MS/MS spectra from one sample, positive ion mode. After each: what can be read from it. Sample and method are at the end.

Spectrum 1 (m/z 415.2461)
69.0702 (1, C5H9+), 71.0858 (2, C5H11+), 83.0854 (1, C6H11+), 89.0598 (7), 95.0858 (3, C7H11+), 125.0960 (2, C8H13O+), 133.0859 (3), 149.0594 (2, C9H9O2+), 367.3621 (2), 415.2458 (100, C23H36NaO5+ precursor)
ID: Ion formula probably C23H36NaO5+. This ion alone may not settle the call. Eluted at 502 s.

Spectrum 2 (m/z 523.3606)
57.0705 (3, C4H9+), 58.9422 (3), 62.0670 (3), 71.0860 (3, C5H11+), 83.0857 (4, C6H11+), 85.1013 (4, C6H13+), 153.0909 (3, C9H13O2+), 173.1704 (3), 211.0940 (21, C9H16NaO4+), 267.1203 (14, C12H20NaO5+), 313.2760 (7), 317.2726 (3), 403.4935 (3), 441.1049 (4), 523.3608 (100, C28H52NaO7+ precursor)
ID: Ion formula probably C28H52NaO7+. Eluted at 506 s.

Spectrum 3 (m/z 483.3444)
55.0548 (5, C4H7+), 57.0704 (13, C4H9+), 59.0497 (3, C3H7O+), 67.0547 (5, C5H7+), 71.0859 (12, C5H11+), 79.0545 (3, C6H7+), 81.0701 (5, C6H9+), 83.0858 (16, C6H11+), 85.0286 (5, C4H5O2+), 85.1014 (6, C6H13+), 95.0857 (12, C7H11+), 97.1013 (29, C7H13+), 107.0856 (11, C8H11+), 109.1012 (6, C8H13+), 125.0963 (32, C8H13O+), 189.1126 (19, C9H17O4+), 227.1049 (62, C13H16NaO2+), 227.1269 (8), 271.2324 (3), 319.2615 (10, C19H36NaO2+), 320.2651 (4), 483.3426 (100, C29H48NaO4+ precursor)
ID: Ion formula probably C29H48NaO4+. This ion alone may not settle the call. Eluted at 508 s.

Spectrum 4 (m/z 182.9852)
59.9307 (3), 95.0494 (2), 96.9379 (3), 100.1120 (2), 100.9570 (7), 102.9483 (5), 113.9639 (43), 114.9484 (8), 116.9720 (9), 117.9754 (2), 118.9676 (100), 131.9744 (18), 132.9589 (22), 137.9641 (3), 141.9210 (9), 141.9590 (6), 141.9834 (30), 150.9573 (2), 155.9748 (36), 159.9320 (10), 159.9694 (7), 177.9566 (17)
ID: Reads as inorganic or metal-containing ion. Eluted at 509 s.

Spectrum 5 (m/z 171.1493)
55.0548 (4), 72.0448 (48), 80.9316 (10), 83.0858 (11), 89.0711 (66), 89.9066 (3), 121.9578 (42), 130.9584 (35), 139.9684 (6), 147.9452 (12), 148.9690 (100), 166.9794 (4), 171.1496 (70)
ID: C9H19N2O+; most likely C9H18N2O as [M+H]+. No structure assigned. Eluted at 510 s.

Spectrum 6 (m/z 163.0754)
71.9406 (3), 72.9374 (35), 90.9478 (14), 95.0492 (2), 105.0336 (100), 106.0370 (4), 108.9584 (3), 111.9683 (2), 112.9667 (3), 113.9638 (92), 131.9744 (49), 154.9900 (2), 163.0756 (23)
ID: Composition C10H11O2+; not identified further. May be an in-source fragment. Some main peaks are unassigned, so the spectrum may be mixed. Eluted at 510 s.

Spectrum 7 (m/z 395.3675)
57.0704 (17, C4H9+), 69.0704 (21, C5H9+), 71.0858 (21, C5H11+), 81.0702 (31, C6H9+), 83.0858 (15, C6H11+), 85.1013 (13, C6H13+), 95.0855 (30, C7H11+), 97.1013 (16, C7H13+), 105.0700 (35, C8H9+), 107.0857 (16, C8H11+), 109.1014 (17, C8H13+), 119.0855 (19, C9H11+), 131.0858 (16, C10H11+), 133.1013 (22, C10H13+), 135.1171 (18, C10H15+), 145.1016 (23, C11H13+), 147.1174 (22, C11H15+), 159.1171 (43, C12H15+), 161.1320 (18, C12H17+), 173.1323 (28, C13H17+), 213.1635 (20, C16H21+), 395.3685 (100, C29H47+ precursor)
ID: C29H47+; most likely C29H50O2 as [M+H-2H2O]+. No structure assigned. Likely class: Steroids and steroid derivatives. Eluted at 513 s.

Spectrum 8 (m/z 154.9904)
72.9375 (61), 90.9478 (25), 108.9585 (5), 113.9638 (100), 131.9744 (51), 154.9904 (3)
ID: Reads as inorganic or metal-containing ion. Eluted at 515 s.

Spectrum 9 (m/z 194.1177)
58.0657 (24, C3H8N+), 107.0493 (4, C7H7O+ (C4H9NO lost)), 111.9682 (4), 129.9786 (2), 135.0442 (63, C8H7O2+ (C3H9N lost)), 135.1170 (1), 194.1177 (100, C11H16NO2+ precursor)
ID: [M]+ of C11H16NO2; a weak lead is (4-carboxyphenyl)methyl-trimethylazanium, C[N+](C)(C)Cc1ccc(C(=O)O)cc1 or something close to it. Eluted at 518 s.
Ranked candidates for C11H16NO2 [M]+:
  (4-carboxyphenyl)methyl-trimethylazanium, C[N+](C)(C)Cc1ccc(C(=O)O)cc1 (0.49)
  (3-carboxyphenyl)methyl-trimethylazanium, C[N+](C)(C)Cc1cccc(C(=O)O)c1 (0.06)
  not listed (0.45)

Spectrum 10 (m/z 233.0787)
59.0497 (28, C3H7O+), 73.0289 (13, C3H5O2+), 124.8842 (6), 131.0653 (6), 158.9964 (6), 233.0787 (100, C11H14NaO4+ precursor)
ID: Ion formula probably C11H14NaO4+. Eluted at 520 s.
Ranked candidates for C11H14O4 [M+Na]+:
  2-methoxyethyl 2-phenoxyacetate, COCCOC(=O)COc1ccccc1 (0.14)
  not listed (0.86)

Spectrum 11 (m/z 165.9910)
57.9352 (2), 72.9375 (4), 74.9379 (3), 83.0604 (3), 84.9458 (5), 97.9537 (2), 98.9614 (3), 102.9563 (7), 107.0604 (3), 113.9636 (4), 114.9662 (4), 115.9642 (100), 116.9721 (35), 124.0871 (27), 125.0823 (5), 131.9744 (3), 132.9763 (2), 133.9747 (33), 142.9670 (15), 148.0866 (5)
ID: Reads as inorganic or metal-containing ion. Eluted at 523 s.

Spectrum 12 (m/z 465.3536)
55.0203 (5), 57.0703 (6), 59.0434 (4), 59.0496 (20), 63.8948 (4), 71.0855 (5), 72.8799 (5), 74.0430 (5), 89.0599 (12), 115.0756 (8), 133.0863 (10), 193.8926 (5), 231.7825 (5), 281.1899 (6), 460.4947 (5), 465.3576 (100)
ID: Small ions: 133.0863 C6H13O3+, 115.0756 C6H11O2+, 89.0599 C4H9O2+, 71.0855 C5H11+, 59.0496 C3H7O+, 57.0703 C4H9+. Commonly read as 133.0863 (polyethylene glycol unit), 89.0599 (polyethylene glycol unit), though other structures fit. Ranked ion formulas (unconfirmed): C23H49N2O7+ (score 0.20, explains 49%). Eluted at 526 s.

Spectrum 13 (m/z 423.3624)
65.0895 (3), 69.0702 (5, C5H9+), 81.0701 (6, C6H9+), 82.0570 (2), 95.0857 (14, C7H11+), 109.1014 (7, C8H13+), 119.0856 (4, C9H11+), 121.1011 (13, C9H13+), 123.1174 (3, C9H15+), 133.1007 (4, C10H13+), 135.1156 (3), 137.1333 (4, C10H17+), 149.1328 (6, C11H17+), 159.1172 (3, C12H15+), 162.9796 (3), 180.9903 (12), 233.1901 (4, C16H25O+), 285.2213 (4, C20H29O+), 405.3528 (7, C30H45+ (H2O lost)), 423.3650 (100, C30H47O+ precursor)
ID: Ion formula probably C30H47O+. Eluted at 526 s.

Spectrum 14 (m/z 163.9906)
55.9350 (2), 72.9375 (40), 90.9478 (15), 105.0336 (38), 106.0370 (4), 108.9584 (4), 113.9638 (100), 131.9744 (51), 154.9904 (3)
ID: Reads as inorganic or metal-containing ion. Eluted at 527 s.

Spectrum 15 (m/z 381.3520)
57.0705 (4, C4H9+), 69.0701 (8, C5H9+), 71.0858 (7, C5H11+), 81.0700 (7, C6H9+), 83.0856 (5, C6H11+), 93.0702 (5, C7H9+), 95.0858 (6, C7H11+), 105.0701 (13, C8H9+), 109.1010 (6, C8H13+), 119.0852 (4, C9H11+), 123.1171 (6, C9H15+), 131.0854 (6, C10H11+), 133.1014 (13, C10H13+), 135.1167 (5, C10H15+), 145.1014 (25, C11H13+), 147.1168 (18, C11H15+), 159.1172 (18, C12H15+), 161.1330 (7, C12H17+), 199.1480 (5, C15H19+), 227.1798 (7, C17H23+), 241.1968 (11), 381.3537 (100, C28H45+ precursor)
ID: Ion formula probably C28H45+. Eluted at 527 s.

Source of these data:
Source: Homo sapiens
Instrument: Q Exactive
Preparation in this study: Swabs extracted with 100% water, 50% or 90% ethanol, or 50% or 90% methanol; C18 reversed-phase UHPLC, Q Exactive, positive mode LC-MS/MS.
Material: feces
Method: C18 RP-UHPLC Q Exactive positive
Extract: 100% water
Swab type: S3
Title: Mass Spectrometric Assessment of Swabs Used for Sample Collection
Tags: Swab, metabolomics, GNPS, feces
